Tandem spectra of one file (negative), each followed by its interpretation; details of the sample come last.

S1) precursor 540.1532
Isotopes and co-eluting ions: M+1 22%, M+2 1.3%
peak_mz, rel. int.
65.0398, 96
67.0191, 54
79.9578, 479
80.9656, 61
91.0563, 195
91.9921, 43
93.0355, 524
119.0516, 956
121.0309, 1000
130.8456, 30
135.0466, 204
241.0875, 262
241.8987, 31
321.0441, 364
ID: Fragments with one fitting formula: 67.0191 C4H3O-, 65.0398 C5H5-. Elutes at 1.7 min. CE 53.

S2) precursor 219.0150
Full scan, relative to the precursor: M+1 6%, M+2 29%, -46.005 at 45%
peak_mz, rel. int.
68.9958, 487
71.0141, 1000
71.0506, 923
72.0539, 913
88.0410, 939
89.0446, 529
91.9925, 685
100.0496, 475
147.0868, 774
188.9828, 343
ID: Tentative composition C7H7O8-. This ion alone may not settle the call. Much of the strong signal is not assigned to this ion. Elutes at 1.7 min. CE 53.

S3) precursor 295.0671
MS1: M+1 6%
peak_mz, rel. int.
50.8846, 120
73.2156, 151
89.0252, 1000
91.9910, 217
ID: Tentative composition C10H15O10-. Confidence 0.87. Elutes at 1.7 min. CE 53.
Fragment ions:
- 89.0252 C3H5O3-

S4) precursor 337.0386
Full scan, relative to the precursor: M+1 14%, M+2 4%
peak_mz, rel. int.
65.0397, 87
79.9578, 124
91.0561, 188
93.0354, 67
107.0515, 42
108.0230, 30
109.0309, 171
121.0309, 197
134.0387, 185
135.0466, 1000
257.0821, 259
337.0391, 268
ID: C15H13O7S-; most likely C15H14O7S as [M-H]-. No structure assigned. Elutes at 1.6 min. CE 53.

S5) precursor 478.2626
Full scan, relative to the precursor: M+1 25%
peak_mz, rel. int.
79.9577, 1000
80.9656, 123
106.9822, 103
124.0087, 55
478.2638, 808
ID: Formula candidates: C26H40NO5S-, score 0.14. Elutes at 1.9 min. CE 53.

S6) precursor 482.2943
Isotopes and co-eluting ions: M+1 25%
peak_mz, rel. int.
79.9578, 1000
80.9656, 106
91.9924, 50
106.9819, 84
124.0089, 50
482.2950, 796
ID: [M-H]- of C26H45NO5S; probably Taurolithocholic acid, CC(CCC(=O)NCCS(=O)(=O)O)C1CCC2C3CCC4CC(O)CCC4(C)C3CCC12C or a near isomer. Class: Steroids and steroid derivatives. Confidence 0.88. Elutes at 1.9 min. CE 53.
Fragment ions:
- 80.9656 HO3S-
- 106.9819 C2H3O3S-
- 482.2950 C26H44NO5S- precursor
Ranked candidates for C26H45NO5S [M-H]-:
- CC(CCC(=O)O)C1CCC2C3CCC4CC(NCCS(=O)(=O)O)CCC4(C)C3CCC12C 0.16
- CC(CCC(=O)NCCS(=O)(=O)O)C1CCC2C3C(O)CC4CCCCC4(C)C3CCC12C 0.12
- Taurolithocholic acid, CC(CCC(=O)NCCS(=O)(=O)O)C1CCC2C3CCC4CC(O)CCC4(C)C3CCC12C 0.05
- something else 0.67

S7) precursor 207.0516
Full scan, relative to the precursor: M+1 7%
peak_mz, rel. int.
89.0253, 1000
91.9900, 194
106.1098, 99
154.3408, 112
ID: Tentative composition C7H11O7-. This scan alone may not settle the call. Confidence 0.85. Elutes at 1.7 min. CE 53.
Fragment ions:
- 89.0253 C3H5O3-

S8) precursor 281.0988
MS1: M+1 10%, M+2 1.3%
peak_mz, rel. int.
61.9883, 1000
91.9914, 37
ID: Composition C9H17N2O8-; not identified further. This scan alone may not settle the call. Confidence 0.90. Elutes at 1.7 min. CE 53.

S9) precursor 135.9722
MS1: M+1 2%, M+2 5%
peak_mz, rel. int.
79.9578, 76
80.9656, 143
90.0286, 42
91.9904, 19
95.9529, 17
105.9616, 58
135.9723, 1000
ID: Reads as inorganic or metal-containing ion. This scan alone may not settle the call. Confidence 0.78. Elutes at 1.8 min. CE 53.

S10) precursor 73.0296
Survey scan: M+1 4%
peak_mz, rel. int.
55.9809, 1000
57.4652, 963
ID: Tentative composition C3H5O2-. This scan alone may not settle the call. Much of the strong signal is not assigned to this ion. Elutes at 2.0 min. CE 53.

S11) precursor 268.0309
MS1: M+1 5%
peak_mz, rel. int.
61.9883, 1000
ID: Formula candidates: C7H10NO10-, score 0.89. Elutes at 2.0 min. CE 53.

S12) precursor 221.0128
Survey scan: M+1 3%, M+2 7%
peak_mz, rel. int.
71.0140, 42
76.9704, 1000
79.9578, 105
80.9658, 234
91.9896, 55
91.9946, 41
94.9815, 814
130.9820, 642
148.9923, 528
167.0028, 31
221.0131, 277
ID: Reads as inorganic or metal-containing ion. Confidence 0.80. Elutes at 1.8 min. CE 53.

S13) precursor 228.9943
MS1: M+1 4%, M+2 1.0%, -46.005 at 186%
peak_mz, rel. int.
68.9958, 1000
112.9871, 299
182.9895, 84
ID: Tentative composition C4H3F6O4-. Confidence 0.84. Elutes at 1.6 min. CE 53.
Fragment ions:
- 68.9958 CF3-
- 182.9895 C3HF6O2- (loss of CH2O2)

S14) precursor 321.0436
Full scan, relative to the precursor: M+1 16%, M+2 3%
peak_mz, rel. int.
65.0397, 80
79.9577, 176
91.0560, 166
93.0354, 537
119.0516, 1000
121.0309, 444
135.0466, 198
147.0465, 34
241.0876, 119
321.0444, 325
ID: Composition C15H13O6S-; not identified further. Elutes at 1.6 min. CE 53.

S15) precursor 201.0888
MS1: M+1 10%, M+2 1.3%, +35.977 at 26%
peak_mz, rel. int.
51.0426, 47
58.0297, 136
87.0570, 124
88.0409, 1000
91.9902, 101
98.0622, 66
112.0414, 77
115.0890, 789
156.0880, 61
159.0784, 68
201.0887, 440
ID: [M-H]- of C8H14N2O4; probably 2-[[(2S)-2-acetamidopropanoyl]amino]propanoic acid, CC(=O)NC(C)C(=O)NC(C)C(=O)O or a near isomer. Class: Carboxylic acids and derivatives. Confidence 0.72. Elutes at 1.8 min. CE 53.
Fragment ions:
- 58.0297 C2H4NO-
- 87.0570 C3H7N2O-
- 88.0409 C3H6NO2-
- 98.0622 C5H8NO-
- 112.0414 C5H6NO2- (loss of C3H7NO2)
- 159.0784 C6H11N2O3- (loss of C2H2O)
- 201.0887 C8H13N2O4- precursor
Ranked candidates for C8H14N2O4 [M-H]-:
- 2-[[(2S)-2-acetamidopropanoyl]amino]propanoic acid, CC(=O)NC(C)C(=O)NC(C)C(=O)O 0.72
- something else 0.28

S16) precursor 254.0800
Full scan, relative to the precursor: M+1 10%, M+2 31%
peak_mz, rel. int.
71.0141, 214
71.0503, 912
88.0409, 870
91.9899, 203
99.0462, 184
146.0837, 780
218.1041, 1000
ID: Likely pantothenic acid, CC(C)(CO)C(O)C(=O)NCCC(=O)O (C9H17NO5, [M+Cl]-). Class: Organooxygen compounds. Confidence 0.86. Elutes at 1.7 min. CE 53.
Fragment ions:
- 71.0141 C3H3O2-
- 71.0503 C4H7O- (piece *C(C)(C)CO)
- 88.0409 C3H6NO2-
- 99.0462 C5H7O2-
- 218.1041 C9H16NO5- (loss of HCl)
Ranked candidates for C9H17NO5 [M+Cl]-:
- pantothenic acid, CC(C)(CO)C(O)C(=O)NCCC(=O)O 0.86
- something else 0.14

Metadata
Species: Mus musculus
MS platform: Thermo Q Exactive Orbitrap
Sample: treatment: vehicle (saline); time: 4 h after injection; material: duodenum intestinal content; sample source: Intestinal content; treatment group: Vehicle; chromatography: HILIC; Merck SeQuant ZIC-HILIC (150 x 2.1 mm, 5 µm)
Dataset: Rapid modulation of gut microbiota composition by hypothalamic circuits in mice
